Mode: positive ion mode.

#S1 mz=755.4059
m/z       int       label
70.0641   78        C4H8N+
183.1489  42        C10H19N2O+
184.1132  95
195.0829  82
203.0695  52
211.1457  58
212.1034  857       C9H14N3O3+
213.1047  178
229.1558  999       C11H21N2O3+
230.1558  129       C15H20NO+
244.1343  48
281.1457  68
300.1139  55
309.1542  62
316.1514  59
326.2005  43
343.2041  89
413.2029  117
414.1807  49
423.2309  67
440.2485  982
441.2494  266
499.2495  45
510.2066  96
639.3259  43
701.5131  41
What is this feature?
C33H55N8O12+; most likely C33H54N8O12 as [M+H]+. No structure assigned. Observed at 2.6 min.

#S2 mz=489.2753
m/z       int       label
120.0817  137       C8H10N+
154.0764  126
211.1415  40
217.1309  43
229.1515  66
245.1294  999       C14H17N2O2+
246.1333  202
Annotation?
Tentative composition C25H37N4O6+. This scan alone may not settle the call. Observed at 2.6 min.

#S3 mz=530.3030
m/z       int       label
71.0726   78
120.0806  130       C8H10N+
127.0943  233
141.1016  88        C7H13N2O+
155.0801  267
184.1526  140
217.1442  184
229.1532  999       C11H21N2O3+
230.1607  272       C9H20N5O2+
235.1018  78        C7H15N4O5+
245.1208  147
256.1554  73
265.1077  78
270.1232  71        C15H16N3O2+
280.1245  71        C8H18N5O6+
284.1329  233       C11H18N5O4+
286.1806  203       C18H24NO2+
302.1468  159
308.1568  86
326.1942  76
358.1773  71
364.1694  83
383.2292  323
392.7087  83
393.2142  260
433.1873  69
433.3067  73
506.7259  69
Annotation?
Tentatively CCC(C)C(NC(=O)C1CCCN1C(=O)CNC(=O)C1CCCN1C(=O)C(N)Cc1ccccc1)C(=O)O or a related isomer (C27H39N5O6, [M+H]+). Likely class: Polypeptides. This scan alone may not settle the call. Observed at 2.6 min.
Chance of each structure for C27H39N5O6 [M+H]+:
  CCC(C)C(NC(=O)C1CCCN1C(=O)CNC(=O)C1CCCN1C(=O)C(N)Cc1ccccc1)C(=O)O: 33%
  CC(C)CC(NC(=O)C1CCCN1C(=O)CNC(=O)C1CCCN1C(=O)C(N)Cc1ccccc1)C(=O)O (in silico): 7%
  CCC(C)C(NC(=O)C1CCCN1C(=O)C(Cc1ccccc1)NC(=O)C1CCCN1C(=O)CN)C(=O)O: 3%
  not listed: 57%

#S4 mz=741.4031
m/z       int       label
133.0577  75
155.0858  296       C12H11+
183.1510  321       C10H19N2O+
184.1527  67
188.1459  133
211.1488  63
217.1323  154       C13H17N2O+
230.1155  999
231.1119  95
240.1739  160       C17H22N+
243.1645  59
244.1375  74
245.1299  151
252.1417  266
253.1447  62
284.1404  75
302.1619  88
326.2077  133
337.2214  458
338.2254  56
365.2176  397
436.2042  62
484.2884  499
497.2748  58
512.2856  525
513.2861  125
594.3221  134
609.3342  73
Which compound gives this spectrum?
Tentatively CCC(C)C(NC(=O)C1CCCN1C(=O)CNC(=O)C1CCCN1C(=O)C(N)Cc1ccccc1)C(=O)N1CCCC1C(=O)NC(CC(N)=O)C(=O)O or a related isomer (C36H52N8O9, [M+H]+). Observed at 2.6 min.
Chance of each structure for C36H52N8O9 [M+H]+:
  CCC(C)C(NC(=O)C1CCCN1C(=O)CNC(=O)C1CCCN1C(=O)C(N)Cc1ccccc1)C(=O)N1CCCC1C(=O)NC(CC(N)=O)C(=O)O: 61%
  CC(C)CC(NC(=O)C1CCCN1C(=O)CNC(=O)C1CCCN1C(=O)C(N)Cc1ccccc1)C(=O)N1CCCC1C(=O)NC(CC(N)=O)C(=O)O (in silico): 3%
  not listed: 36%

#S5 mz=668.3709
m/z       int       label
184.1089  169       C8H14N3O2+
185.0709  74        C11H9N2O+
195.0792  192       C14H11O+
201.1219  90
209.1685  79
211.1633  69
212.0981  305
213.0955  104
229.1564  999
230.1045  76
263.1295  106
264.1566  67
279.1336  69
309.1798  102
310.1432  79
323.2087  74
334.2202  79
340.1897  79
352.2750  104
397.1681  95
398.2104  79
440.2670  116
450.2407  106
461.2559  69
463.2498  72
601.2939  76
611.2285  74
623.2956  88
What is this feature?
Tentative composition C29H50N9O9+. This scan alone may not settle the call. Observed at 2.6 min.

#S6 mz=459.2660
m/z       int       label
70.0667   120       C4H8N+
167.1198  48        C9H15N2O+
169.1365  244
197.1307  187
215.1341  45
245.1371  49
263.1403  999
264.1486  84        C17H18N3+ (loss of C7H17NO5)
318.2184  48
360.1933  647       C19H26N3O4+ (loss of C5H9NO)
361.1972  77
364.2188  71        C19H30N3O4+ (loss of C5H5NO)
What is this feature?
Tentative composition C24H35N4O5+. This scan alone may not settle the call. Observed at 2.7 min.

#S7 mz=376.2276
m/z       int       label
118.0659  49        C8H8N+
120.0812  266       C8H10N+
167.0869  82        C13H11+
181.1296  59
183.1553  51
186.1393  82
192.0644  82        C10H10NO3+ (loss of C10H20N2O)
211.0815  67
212.1125  51
214.0647  56
215.1198  59        C13H15N2O+ (loss of C7H15NO3)
217.1345  56        C13H17N2O+ (loss of C7H13NO3)
218.1337  59
223.1682  69        C14H23O2+ (loss of C6H7N3O2)
227.1758  69        C12H23N2O2+ (loss of C8H7NO2)
229.1585  999       C16H21O+ (loss of C4H9N3O3)
230.1678  67        C14H20N3+ (loss of C6H10O4)
234.1164  74
244.1701  79        C16H22NO+ (loss of C4H8N2O3)
245.1272  200       C14H17N2O2+ (loss of C6H13NO2)
263.1383  169       C14H19N2O3+ (loss of C6H11NO)
263.7197  51
264.1508  90        C17H18N3+ (loss of C3H12O4)
281.1397  51
300.1872  72
307.0251  64
327.1504  74
338.1711  56
What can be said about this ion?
C20H30N3O4+; most likely C20H29N3O4 as [M+H]+. No structure assigned. This scan alone may not settle the call. Observed at 2.7 min.
Chance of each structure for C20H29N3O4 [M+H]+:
  Phe-Pro-Ile, CCC(C)C(NC(=O)C1CCCN1C(=O)C(N)Cc1ccccc1)C(=O)O: 28%
  CC(C)C(NC(=O)C1CCN(C(=O)C(N)Cc2ccccc2)CC1)C(=O)O: 7%
  not listed: 65%

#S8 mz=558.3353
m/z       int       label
70.0659   80        C4H8N+
171.1541  55
195.1150  45
263.1404  999
264.1443  153
360.1945  872       C19H26N3O4+ (loss of C10H18N2O2)
361.1955  268
Which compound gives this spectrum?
Likely CC(C)C(N)C(=O)NC(C(=O)N1CCCC1C(=O)N1CCCC1C(=O)NC(Cc1ccccc1)C(=O)O)C(C)C or a close isomer (C29H43N5O6, [M+H]+). Likely class: Polypeptides. Observed at 2.7 min.
Chance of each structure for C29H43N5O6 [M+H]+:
  CC(C)C(N)C(=O)NC(C(=O)N1CCCC1C(=O)N1CCCC1C(=O)NC(Cc1ccccc1)C(=O)O)C(C)C: 77%
  not listed: 23%

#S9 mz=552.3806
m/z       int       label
70.0642   58        C4H8N+
86.0994   105
155.0753  119
155.1467  72
183.1512  415       C10H19N2O+
195.0880  84
211.1444  771       C11H19N2O2+
212.1522  177
213.1993  56
229.1551  999       C11H21N2O3+
230.1550  181       C15H20NO+
239.1397  56        C12H19N2O3+
240.1029  53        C15H14NO2+
244.1268  55
245.1625  68
256.1250  70        C6H18N5O6+
286.9832  58
305.1211  62
313.1339  55
324.2278  76
328.1765  56        C16H26NO6+
338.2096  84        C17H28N3O4+
342.2323  129       C12H32N5O6+
358.1505  60
403.3272  64
408.7216  55
415.1902  78
477.1678  82
Best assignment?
C28H50N5O6+; most likely C28H49N5O6 as [M+H]+. No structure assigned. Observed at 3.0 min.
Chance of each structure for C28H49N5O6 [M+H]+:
  CC(C)CC(N)C(=O)N1CCCC1C(=O)NC(CC(C)C)C(=O)N1CCCC1C(=O)NC(CC(C)C)C(=O)O: 15%
  CCC(C)C(N)C(=O)N1CCCC1C(=O)NC(C(=O)N1CCCC1C(=O)NC(C(=O)O)C(C)CC)C(C)CC (in silico): 3%
  not listed: 82%

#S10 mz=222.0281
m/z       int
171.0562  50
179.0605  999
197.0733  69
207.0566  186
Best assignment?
Probably not a sample metabolite as such: calcium adduct ion, CaC9H12NOS+. Observed at 3.4 min.

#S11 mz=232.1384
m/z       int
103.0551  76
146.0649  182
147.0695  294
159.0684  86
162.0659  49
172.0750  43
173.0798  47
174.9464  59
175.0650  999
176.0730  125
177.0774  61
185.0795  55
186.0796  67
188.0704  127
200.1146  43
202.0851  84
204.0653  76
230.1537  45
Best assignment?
Probably not a sample metabolite as such: calcium adduct ion, CaC13H22N+. This scan alone may not settle the call. Observed at 3.5 min.

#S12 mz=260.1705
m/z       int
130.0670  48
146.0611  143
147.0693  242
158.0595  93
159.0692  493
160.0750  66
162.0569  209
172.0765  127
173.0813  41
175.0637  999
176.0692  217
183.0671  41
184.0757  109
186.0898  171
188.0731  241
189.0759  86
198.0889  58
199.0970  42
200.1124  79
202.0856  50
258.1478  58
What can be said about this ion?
Probably not a sample metabolite as such: calcium adduct ion, CaC15H26N+. This scan alone may not settle the call. Observed at 3.6 min.

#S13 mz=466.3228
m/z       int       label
149.0937  169
157.0990  176
159.1210  143
161.1366  158
169.1030  345       C13H13+
183.1143  220
185.1367  341
189.1667  279
195.1238  195       C8H19O5+
201.1620  184       C15H21+
209.1348  444       C16H17+
209.2054  176
211.1466  246       C16H19+
213.1633  470       C16H21+
215.1770  393       C16H23+
223.1424  239
227.1695  257
282.1876  132
290.1776  187       C17H24NO3+ (loss of C9H20O3)
294.2309  176       C14H32NO5+ (loss of C12H12O)
302.1779  140
304.1867  154
312.8634  165
319.2418  411       C24H31+ (loss of C2H13NO6)
320.2498  279
337.2517  944       C24H33O+ (loss of C2H11NO5)
338.2613  235
412.2870  999       C26H38NO3+ (loss of 3 H2O)
Identity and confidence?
Tentatively glycocholic acid, CC(CCC(=O)NCC(=O)O)C1CCC2C3C(O)CC4CC(O)CCC4(C)C3CC(O)C12C or a related isomer (C26H43NO6, [M+H]+). Observed at 3.6 min.

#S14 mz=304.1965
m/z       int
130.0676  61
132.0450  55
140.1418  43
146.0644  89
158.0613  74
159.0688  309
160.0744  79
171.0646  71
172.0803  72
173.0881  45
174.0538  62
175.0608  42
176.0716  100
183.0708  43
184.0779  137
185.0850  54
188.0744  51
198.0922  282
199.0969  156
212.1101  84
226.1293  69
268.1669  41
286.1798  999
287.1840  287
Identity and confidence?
Probably not a sample metabolite as such: calcium adduct ion, CaC17H30NO+. Observed at 4.0 min.

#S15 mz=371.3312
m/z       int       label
112.0496  41
240.1325  58
268.2632  999       C17H34NO+ (loss of C4H9NO2)
269.2629  195
270.1967  63
272.2016  58
306.1350  43
What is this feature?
Tentative composition C21H43N2O3+. This scan alone may not settle the call. Observed at 4.4 min.

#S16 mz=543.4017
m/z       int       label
270.1852  257       C18H24NO+
271.1949  42
272.2021  999       C18H26NO+
273.2067  159
288.1978  74        C18H26NO2+
What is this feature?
Tentative composition C36H51N2O2+. Observed at 4.6 min.

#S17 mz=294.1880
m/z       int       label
83.0523   154
121.0486  149
158.0665  126
159.0684  999
160.0661  257
162.0417  93
170.0909  117
172.0761  826       C11H10NO+ (loss of C9H14)
173.0799  112
175.0561  98
183.0733  117
184.0708  135
185.0836  126
186.0869  126
194.1013  135
196.0730  149
198.0914  140       C13H12NO+ (loss of C7H12)
210.0913  621       C14H12NO+ (loss of C6H12)
212.1043  201
224.0925  126
225.1434  117
226.1101  168
242.1619  103
245.1069  103
249.1752  126
264.1128  98
What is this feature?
Tentative composition C20H24NO+. This scan alone may not settle the call. Observed at 4.6 min.

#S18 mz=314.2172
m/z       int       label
144.0394  43
158.0600  60        C10H8NO+ (loss of C10H20O)
159.0689  769
160.0770  136       C10H10NO+ (loss of C10H18O)
162.0574  57
172.0757  460       C11H10NO+ (loss of C9H18O)
173.0775  50
175.0636  91
176.0683  182
183.0682  85
184.0773  382       C12H10NO+ (loss of C8H18O)
185.0834  62
186.0904  113       C12H12NO+ (loss of C8H16O)
188.0721  90        C11H10NO2+ (loss of C9H18)
196.0747  84
198.0901  100       C13H12NO+ (loss of C7H16O)
200.1058  57        C13H14NO+ (loss of C7H14O)
201.0805  55
210.0820  75
212.1102  80
216.1009  47        C13H14NO2+ (loss of C7H14)
226.1193  99
230.1123  55
240.1346  94
296.2015  64        C20H26NO+ (loss of H2O)
297.2126  59
312.1927  69
314.2126  999       precursor
Which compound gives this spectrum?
C20H28NO2+; most likely C20H27NO2 as [M+H]+. No structure assigned. Observed at 4.6 min.

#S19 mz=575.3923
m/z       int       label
286.1793  105       C18H24NO2+
288.1957  999       C18H26NO2+
289.1969  189
What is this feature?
Tentative composition C36H51N2O4+. This ion alone may not settle the call. Observed at 4.6 min.

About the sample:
Organism: Pseudomonas aeruginosa
MS platform: microTOF LC
Run details: genotype: transposon insertion mutant from library; strain: PA14; extract: ethyl acetate/methanol
Dataset: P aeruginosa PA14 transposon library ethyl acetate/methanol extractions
